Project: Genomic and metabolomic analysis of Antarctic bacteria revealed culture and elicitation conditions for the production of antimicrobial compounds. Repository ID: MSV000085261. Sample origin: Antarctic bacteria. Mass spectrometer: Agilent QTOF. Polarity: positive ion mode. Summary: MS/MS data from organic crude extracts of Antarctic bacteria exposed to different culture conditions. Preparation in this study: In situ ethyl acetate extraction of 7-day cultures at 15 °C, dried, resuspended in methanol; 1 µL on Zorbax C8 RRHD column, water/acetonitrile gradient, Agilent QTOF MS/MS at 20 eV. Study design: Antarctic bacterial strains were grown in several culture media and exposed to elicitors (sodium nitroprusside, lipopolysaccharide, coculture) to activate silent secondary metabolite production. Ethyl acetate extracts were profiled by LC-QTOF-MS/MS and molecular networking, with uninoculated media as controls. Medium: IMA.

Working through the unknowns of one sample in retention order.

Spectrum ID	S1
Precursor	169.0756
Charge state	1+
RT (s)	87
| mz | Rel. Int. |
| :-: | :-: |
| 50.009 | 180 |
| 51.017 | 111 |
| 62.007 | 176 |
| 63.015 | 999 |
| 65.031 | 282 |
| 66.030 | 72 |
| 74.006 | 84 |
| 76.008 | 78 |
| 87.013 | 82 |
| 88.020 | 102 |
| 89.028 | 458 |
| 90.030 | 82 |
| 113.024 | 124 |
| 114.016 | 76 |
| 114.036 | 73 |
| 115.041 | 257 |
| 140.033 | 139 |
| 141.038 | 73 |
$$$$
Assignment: Ion formula C11H9N2+; adduct and structure open. This scan alone may not settle the call. Much of the strong signal is not assigned to this ion.

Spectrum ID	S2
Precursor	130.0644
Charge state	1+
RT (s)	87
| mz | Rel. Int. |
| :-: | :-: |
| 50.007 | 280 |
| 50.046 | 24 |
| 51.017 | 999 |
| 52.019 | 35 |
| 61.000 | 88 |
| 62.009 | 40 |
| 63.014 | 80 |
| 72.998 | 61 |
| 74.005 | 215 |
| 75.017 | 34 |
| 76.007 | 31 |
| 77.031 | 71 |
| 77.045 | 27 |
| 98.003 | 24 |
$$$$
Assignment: Tentative composition C9H8N+. Much of the strong signal is not assigned to this ion.

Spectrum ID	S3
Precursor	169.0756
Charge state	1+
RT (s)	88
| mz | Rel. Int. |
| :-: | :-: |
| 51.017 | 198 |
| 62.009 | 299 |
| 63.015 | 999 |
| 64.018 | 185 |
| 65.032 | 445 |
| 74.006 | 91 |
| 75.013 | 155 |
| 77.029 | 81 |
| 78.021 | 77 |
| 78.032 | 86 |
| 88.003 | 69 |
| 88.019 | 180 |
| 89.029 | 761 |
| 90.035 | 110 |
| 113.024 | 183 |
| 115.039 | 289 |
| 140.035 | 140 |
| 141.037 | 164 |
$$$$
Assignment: Ion formula C11H9N2+; adduct and structure open. This scan alone may not settle the call. Much of the strong signal is not assigned to this ion.

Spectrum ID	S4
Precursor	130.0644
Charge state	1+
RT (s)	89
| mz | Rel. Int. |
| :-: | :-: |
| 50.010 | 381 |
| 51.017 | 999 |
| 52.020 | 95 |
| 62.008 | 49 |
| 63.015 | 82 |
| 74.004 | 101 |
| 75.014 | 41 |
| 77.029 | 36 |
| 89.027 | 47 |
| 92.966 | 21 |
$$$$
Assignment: Tentative composition C9H8N+. Much of the strong signal is not assigned to this ion.

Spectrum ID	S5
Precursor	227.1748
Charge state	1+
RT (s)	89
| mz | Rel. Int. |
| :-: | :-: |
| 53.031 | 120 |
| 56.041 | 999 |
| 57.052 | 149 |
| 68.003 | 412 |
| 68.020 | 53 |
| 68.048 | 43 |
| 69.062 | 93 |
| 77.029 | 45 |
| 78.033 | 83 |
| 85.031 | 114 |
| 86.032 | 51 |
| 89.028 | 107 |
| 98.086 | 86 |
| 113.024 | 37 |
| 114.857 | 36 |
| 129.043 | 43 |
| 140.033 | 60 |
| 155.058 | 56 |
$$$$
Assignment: Tentative composition C12H23N2O2+. This scan alone may not settle the call. Much of the strong signal is not assigned to this ion.

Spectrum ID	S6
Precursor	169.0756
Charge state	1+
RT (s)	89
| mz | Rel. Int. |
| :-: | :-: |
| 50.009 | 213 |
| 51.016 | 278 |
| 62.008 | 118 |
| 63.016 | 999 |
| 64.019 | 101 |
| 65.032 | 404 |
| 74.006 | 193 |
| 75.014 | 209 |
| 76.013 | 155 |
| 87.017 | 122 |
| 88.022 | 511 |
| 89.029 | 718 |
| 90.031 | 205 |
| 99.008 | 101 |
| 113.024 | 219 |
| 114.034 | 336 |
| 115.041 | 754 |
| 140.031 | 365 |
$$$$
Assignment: Ion formula C11H9N2+; adduct and structure open. This scan alone may not settle the call. Much of the strong signal is not assigned to this ion.

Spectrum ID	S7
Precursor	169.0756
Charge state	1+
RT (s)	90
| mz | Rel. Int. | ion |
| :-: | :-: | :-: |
| 50.014 | 114 |  |
| 52.030 | 219 |  |
| 62.015 | 335 |  |
| 63.023 | 999 | C5H3+ (C6H6N2 lost) |
| 65.037 | 833 | C5H5+ (C6H4N2 lost) |
| 75.022 | 219 |  |
| 77.038 | 169 | C6H5+ (C5H4N2 lost) |
| 88.031 | 252 |  |
| 89.039 | 606 | C7H5+ (C4H4N2 lost) |
| 90.032 | 199 | C6H4N+ (C5H5N lost) |
| 90.041 | 157 |  |
| 91.033 | 161 |  |
| 92.035 | 153 |  |
| 113.037 | 485 | C9H5+ (C2H4N2 lost) |
| 114.047 | 124 |  |
| 115.052 | 495 |  |
| 140.049 | 391 | C10H6N+ (CH3N lost) |
| 141.053 | 135 |  |
$$$$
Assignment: Tentatively Norharman, c1ccc2c(c1)[nH]c1cnccc12 (C11H8N2, [M+H]+).
Candidates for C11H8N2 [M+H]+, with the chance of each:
  Norharman, c1ccc2c(c1)[nH]c1cnccc12, p=0.52
  C1=Cc2c[nH]c3cccc(c23)C=N1, p=0.04
  other, p=0.44

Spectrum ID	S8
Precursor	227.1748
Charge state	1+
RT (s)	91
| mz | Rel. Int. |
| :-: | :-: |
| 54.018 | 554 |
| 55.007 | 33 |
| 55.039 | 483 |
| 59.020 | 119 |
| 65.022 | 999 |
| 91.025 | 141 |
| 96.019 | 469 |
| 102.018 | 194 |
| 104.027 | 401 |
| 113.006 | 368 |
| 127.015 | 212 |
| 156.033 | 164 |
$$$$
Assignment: Tentative composition C12H23N2O2+. This scan alone may not settle the call. Much of the strong signal is not assigned to this ion.

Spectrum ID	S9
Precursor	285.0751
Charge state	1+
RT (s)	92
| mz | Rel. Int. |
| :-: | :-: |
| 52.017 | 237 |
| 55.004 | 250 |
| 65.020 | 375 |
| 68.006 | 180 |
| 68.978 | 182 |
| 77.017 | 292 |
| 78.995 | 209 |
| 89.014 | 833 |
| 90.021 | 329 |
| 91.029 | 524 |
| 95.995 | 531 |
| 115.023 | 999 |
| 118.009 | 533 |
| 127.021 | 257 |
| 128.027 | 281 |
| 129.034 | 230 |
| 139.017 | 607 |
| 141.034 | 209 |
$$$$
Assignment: Ion formula C16H13O5+; adduct and structure open. This scan alone may not settle the call. Much of the strong signal is not assigned to this ion.

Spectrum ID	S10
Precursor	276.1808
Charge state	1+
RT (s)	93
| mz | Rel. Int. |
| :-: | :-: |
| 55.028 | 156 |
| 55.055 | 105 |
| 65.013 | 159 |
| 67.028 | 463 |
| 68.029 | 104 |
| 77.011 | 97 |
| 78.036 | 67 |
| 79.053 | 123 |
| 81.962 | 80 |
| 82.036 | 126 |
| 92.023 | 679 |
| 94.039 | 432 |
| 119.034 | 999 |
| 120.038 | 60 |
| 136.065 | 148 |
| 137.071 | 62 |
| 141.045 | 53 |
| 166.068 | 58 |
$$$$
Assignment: Candidate ion formulas, none certain: C14H22N5O+ 0.15. Small ions: 67.028 C3H3N2+, 55.055 C4H7+, 55.028 C2H3N2+.

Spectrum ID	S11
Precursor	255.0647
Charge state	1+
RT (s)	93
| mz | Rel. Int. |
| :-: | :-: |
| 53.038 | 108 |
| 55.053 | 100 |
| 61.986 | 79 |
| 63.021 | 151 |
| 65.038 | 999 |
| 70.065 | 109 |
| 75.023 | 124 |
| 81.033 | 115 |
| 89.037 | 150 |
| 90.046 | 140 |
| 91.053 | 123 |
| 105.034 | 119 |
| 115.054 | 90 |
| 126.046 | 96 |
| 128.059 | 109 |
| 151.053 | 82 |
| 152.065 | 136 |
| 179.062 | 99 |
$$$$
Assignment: Small ions: 115.054 C9H7+, 70.065 C4H8N+, 55.053 C4H7+.

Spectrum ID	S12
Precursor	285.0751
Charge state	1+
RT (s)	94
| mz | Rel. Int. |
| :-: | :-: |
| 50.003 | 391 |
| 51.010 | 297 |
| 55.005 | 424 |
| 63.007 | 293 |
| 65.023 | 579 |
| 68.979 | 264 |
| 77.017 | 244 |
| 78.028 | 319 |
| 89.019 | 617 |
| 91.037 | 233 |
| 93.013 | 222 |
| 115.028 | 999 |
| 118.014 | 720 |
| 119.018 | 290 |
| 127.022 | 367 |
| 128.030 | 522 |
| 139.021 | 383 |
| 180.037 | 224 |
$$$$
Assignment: Ion formula C16H13O5+; adduct and structure open. This scan alone may not settle the call. Much of the strong signal is not assigned to this ion.

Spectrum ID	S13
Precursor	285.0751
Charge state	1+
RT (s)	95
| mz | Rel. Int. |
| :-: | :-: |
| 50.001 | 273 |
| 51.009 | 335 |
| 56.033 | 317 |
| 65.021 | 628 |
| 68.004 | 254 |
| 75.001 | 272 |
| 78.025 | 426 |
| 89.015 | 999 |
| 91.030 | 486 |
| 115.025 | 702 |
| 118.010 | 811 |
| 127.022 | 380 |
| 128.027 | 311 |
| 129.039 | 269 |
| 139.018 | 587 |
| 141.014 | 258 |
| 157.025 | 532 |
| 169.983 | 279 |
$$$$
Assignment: Ion formula C16H13O5+; adduct and structure open. This scan alone may not settle the call. Much of the strong signal is not assigned to this ion.

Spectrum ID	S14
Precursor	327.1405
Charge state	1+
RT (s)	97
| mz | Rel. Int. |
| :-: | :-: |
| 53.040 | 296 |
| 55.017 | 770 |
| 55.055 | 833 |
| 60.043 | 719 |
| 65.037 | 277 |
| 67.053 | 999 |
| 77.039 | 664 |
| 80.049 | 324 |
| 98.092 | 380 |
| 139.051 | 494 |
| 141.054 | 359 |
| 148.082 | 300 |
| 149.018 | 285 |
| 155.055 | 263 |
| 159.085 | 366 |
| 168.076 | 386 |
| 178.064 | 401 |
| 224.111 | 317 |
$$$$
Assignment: Small ions: 60.043 C2H6NO+, 55.055 C4H7+, 55.017 C3H3O+, 53.040 C4H5+.

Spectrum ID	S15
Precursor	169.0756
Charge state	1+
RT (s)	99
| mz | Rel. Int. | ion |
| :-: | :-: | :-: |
| 51.022 | 232 | C4H3+ (C7H6N2 lost) |
| 63.022 | 999 | C5H3+ (C6H6N2 lost) |
| 64.016 | 62 |  |
| 65.038 | 392 | C5H5+ (C6H4N2 lost) |
| 74.014 | 101 |  |
| 75.022 | 157 |  |
| 78.034 | 79 | C5H4N+ (C6H5N lost) |
| 85.004 | 98 |  |
| 87.021 | 117 |  |
| 88.028 | 192 |  |
| 89.037 | 709 | C7H5+ (C4H4N2 lost) |
| 90.041 | 64 |  |
| 101.038 | 50 | C8H5+ (C3H4N2 lost) |
| 113.036 | 224 |  |
| 114.042 | 154 |  |
| 115.054 | 343 | C9H7+ (C2H2N2 lost) |
| 140.047 | 260 |  |
| 151.051 | 54 |  |
$$$$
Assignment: Tentatively Norharman, c1ccc2c(c1)[nH]c1cnccc12 (C11H8N2, [M+H]+).
Candidates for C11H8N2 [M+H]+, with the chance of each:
  Norharman, c1ccc2c(c1)[nH]c1cnccc12, p=0.53
  C1=Cc2c[nH]c3cccc(c23)C=N1, p=0.04
  other, p=0.43

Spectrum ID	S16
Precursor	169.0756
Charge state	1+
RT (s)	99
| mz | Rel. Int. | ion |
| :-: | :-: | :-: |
| 51.023 | 147 | C4H3+ (C7H6N2 lost) |
| 62.016 | 124 |  |
| 63.022 | 999 | C5H3+ (C6H6N2 lost) |
| 64.029 | 198 |  |
| 65.039 | 382 | C5H5+ (C6H4N2 lost) |
| 74.015 | 350 |  |
| 75.022 | 177 |  |
| 77.040 | 66 |  |
| 87.021 | 194 |  |
| 88.030 | 170 |  |
| 89.038 | 860 | C7H5+ (C4H4N2 lost) |
| 90.031 | 104 |  |
| 100.016 | 72 |  |
| 113.038 | 333 | C9H5+ (C2H4N2 lost) |
| 114.045 | 164 |  |
| 115.053 | 300 | C9H7+ (C2H2N2 lost) |
| 116.047 | 80 |  |
| 140.047 | 112 |  |
$$$$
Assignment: Tentatively Norharman, c1ccc2c(c1)[nH]c1cnccc12 (C11H8N2, [M+H]+).
Candidates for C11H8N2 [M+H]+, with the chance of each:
  Norharman, c1ccc2c(c1)[nH]c1cnccc12, p=0.53
  C1=Cc2c[nH]c3cccc(c23)C=N1, p=0.04
  other, p=0.43

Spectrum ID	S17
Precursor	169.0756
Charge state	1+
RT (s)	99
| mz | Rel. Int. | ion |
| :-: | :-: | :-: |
| 51.023 | 86 | C4H3+ (C7H6N2 lost) |
| 53.036 | 76 |  |
| 62.015 | 187 |  |
| 63.022 | 999 | C5H3+ (C6H6N2 lost) |
| 64.022 | 68 |  |
| 65.037 | 826 | C5H5+ (C6H4N2 lost) |
| 74.015 | 90 |  |
| 75.023 | 306 |  |
| 77.038 | 138 | C6H5+ (C5H4N2 lost) |
| 86.015 | 130 |  |
| 88.030 | 473 |  |
| 89.038 | 806 | C7H5+ (C4H4N2 lost) |
| 90.043 | 95 |  |
| 100.014 | 67 |  |
| 113.035 | 95 |  |
| 114.045 | 144 |  |
| 115.054 | 396 | C9H7+ (C2H2N2 lost) |
| 140.045 | 159 |  |
$$$$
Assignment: Tentatively Norharman, c1ccc2c(c1)[nH]c1cnccc12 (C11H8N2, [M+H]+).
Candidates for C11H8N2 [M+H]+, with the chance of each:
  Norharman, c1ccc2c(c1)[nH]c1cnccc12, p=0.53
  C1=Cc2c[nH]c3cccc(c23)C=N1, p=0.04
  other, p=0.43

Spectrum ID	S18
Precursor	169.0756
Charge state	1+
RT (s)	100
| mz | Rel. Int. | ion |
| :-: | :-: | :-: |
| 52.029 | 107 |  |
| 62.015 | 386 |  |
| 63.023 | 630 | C5H3+ (C6H6N2 lost) |
| 64.023 | 206 |  |
| 65.039 | 517 | C5H5+ (C6H4N2 lost) |
| 74.012 | 258 |  |
| 77.040 | 121 | C6H5+ (C5H4N2 lost) |
| 79.040 | 122 |  |
| 86.013 | 185 |  |
| 87.022 | 196 |  |
| 88.030 | 211 |  |
| 89.038 | 999 | C7H5+ (C4H4N2 lost) |
| 90.038 | 290 |  |
| 113.039 | 105 | C9H5+ (C2H4N2 lost) |
| 114.043 | 181 |  |
| 115.054 | 244 | C9H7+ (C2H2N2 lost) |
| 116.056 | 147 |  |
| 140.047 | 166 |  |
$$$$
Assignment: Tentatively Norharman, c1ccc2c(c1)[nH]c1cnccc12 (C11H8N2, [M+H]+).
Candidates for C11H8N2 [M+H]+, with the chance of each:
  Norharman, c1ccc2c(c1)[nH]c1cnccc12, p=0.52
  C1=Cc2c[nH]c3cccc(c23)C=N1, p=0.04
  other, p=0.44

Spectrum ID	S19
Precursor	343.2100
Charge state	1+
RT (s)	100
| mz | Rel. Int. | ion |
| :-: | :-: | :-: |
| 53.038 | 491 | C4H5+ |
| 55.054 | 684 | C4H7+ |
| 57.033 | 140 | C3H5O+ |
| 61.028 | 63 | C2H5O2+ |
| 65.038 | 138 | C5H5+ |
| 67.053 | 429 | C5H7+ |
| 69.033 | 999 | C4H5O+ |
| 69.067 | 118 |  |
| 71.049 | 77 | C4H7O+ |
| 81.032 | 73 | C5H5O+ |
| 81.068 | 67 |  |
| 82.036 | 56 |  |
| 83.049 | 54 | C5H7O+ |
| 91.054 | 86 | C7H7+ |
| 95.085 | 103 | C7H11+ |
| 103.052 | 90 |  |
| 115.051 | 83 |  |
| 164.091 | 59 |  |
$$$$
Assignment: Tentative composition C18H31O6+.

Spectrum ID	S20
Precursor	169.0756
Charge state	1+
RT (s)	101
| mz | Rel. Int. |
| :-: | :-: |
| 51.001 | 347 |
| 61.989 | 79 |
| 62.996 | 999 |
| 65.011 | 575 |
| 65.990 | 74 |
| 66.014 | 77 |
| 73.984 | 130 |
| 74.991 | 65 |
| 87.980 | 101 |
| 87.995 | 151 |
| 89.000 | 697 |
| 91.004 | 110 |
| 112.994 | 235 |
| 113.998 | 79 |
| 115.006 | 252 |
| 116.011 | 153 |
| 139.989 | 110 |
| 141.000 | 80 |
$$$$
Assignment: Ion formula C11H9N2+; adduct and structure open. This scan alone may not settle the call. Much of the strong signal is not assigned to this ion.

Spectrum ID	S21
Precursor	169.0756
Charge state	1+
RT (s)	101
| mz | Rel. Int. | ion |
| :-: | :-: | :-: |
| 50.014 | 139 |  |
| 51.023 | 119 | C4H3+ (C7H6N2 lost) |
| 52.028 | 80 |  |
| 62.017 | 194 |  |
| 63.022 | 999 | C5H3+ (C6H6N2 lost) |
| 65.037 | 503 | C5H5+ (C6H4N2 lost) |
| 75.023 | 151 |  |
| 76.031 | 196 |  |
| 87.020 | 85 |  |
| 88.025 | 142 |  |
| 89.038 | 682 | C7H5+ (C4H4N2 lost) |
| 90.043 | 188 |  |
| 102.041 | 112 |  |
| 113.039 | 84 | C9H5+ (C2H4N2 lost) |
| 114.031 | 103 |  |
| 114.042 | 164 |  |
| 115.051 | 224 |  |
| 140.051 | 415 | C10H6N+ (CH3N lost) |
$$$$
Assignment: Tentatively Norharman, c1ccc2c(c1)[nH]c1cnccc12 (C11H8N2, [M+H]+).
Candidates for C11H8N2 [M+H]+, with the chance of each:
  Norharman, c1ccc2c(c1)[nH]c1cnccc12, p=0.52
  C1=Cc2c[nH]c3cccc(c23)C=N1, p=0.04
  other, p=0.44

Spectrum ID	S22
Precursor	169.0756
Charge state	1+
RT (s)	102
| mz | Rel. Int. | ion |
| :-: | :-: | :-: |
| 51.022 | 220 | C4H3+ (C7H6N2 lost) |
| 62.015 | 84 |  |
| 63.022 | 999 | C5H3+ (C6H6N2 lost) |
| 64.016 | 66 |  |
| 65.037 | 98 | C5H5+ (C6H4N2 lost) |
| 66.041 | 69 |  |
| 74.013 | 139 |  |
| 75.021 | 103 |  |
| 77.038 | 121 | C6H5+ (C5H4N2 lost) |
| 87.022 | 86 |  |
| 88.028 | 127 |  |
| 89.038 | 464 | C7H5+ (C4H4N2 lost) |
| 102.042 | 80 |  |
| 113.039 | 140 | C9H5+ (C2H4N2 lost) |
| 114.048 | 56 |  |
| 115.055 | 318 | C9H7+ (C2H2N2 lost) |
| 116.057 | 99 |  |
| 127.050 | 66 |  |
$$$$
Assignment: Tentatively Norharman, c1ccc2c(c1)[nH]c1cnccc12 (C11H8N2, [M+H]+).
Candidates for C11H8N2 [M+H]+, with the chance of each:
  Norharman, c1ccc2c(c1)[nH]c1cnccc12, p=0.52
  C1=Cc2c[nH]c3cccc(c23)C=N1, p=0.04
  other, p=0.44

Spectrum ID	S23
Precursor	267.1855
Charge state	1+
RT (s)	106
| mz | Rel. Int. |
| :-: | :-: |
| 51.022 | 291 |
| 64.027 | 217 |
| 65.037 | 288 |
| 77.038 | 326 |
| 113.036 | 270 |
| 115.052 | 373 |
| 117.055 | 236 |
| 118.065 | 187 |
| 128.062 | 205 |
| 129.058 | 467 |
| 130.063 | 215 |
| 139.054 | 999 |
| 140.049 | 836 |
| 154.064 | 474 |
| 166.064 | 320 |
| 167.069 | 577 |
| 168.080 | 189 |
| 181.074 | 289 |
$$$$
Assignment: Likely calcium adduct ion: CaC14H29NO+.

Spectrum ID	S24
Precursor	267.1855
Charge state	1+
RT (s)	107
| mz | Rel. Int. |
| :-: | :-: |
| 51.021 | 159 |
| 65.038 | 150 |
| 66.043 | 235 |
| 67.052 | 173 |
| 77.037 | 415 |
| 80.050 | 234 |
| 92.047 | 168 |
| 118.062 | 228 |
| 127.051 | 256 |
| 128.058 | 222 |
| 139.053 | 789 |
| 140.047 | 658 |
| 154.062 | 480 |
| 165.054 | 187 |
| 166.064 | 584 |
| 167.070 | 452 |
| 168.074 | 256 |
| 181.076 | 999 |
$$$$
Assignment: Likely calcium adduct ion: CaC14H29NO+.

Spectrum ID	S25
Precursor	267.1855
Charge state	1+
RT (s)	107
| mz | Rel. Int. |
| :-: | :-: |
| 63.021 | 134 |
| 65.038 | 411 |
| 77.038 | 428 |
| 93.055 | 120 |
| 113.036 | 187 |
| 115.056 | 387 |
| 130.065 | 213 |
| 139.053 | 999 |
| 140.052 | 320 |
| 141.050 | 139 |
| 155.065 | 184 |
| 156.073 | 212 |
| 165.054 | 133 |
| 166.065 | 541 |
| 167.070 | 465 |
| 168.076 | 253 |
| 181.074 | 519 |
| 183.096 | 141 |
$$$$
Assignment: Likely calcium adduct ion: CaC14H29NO+.
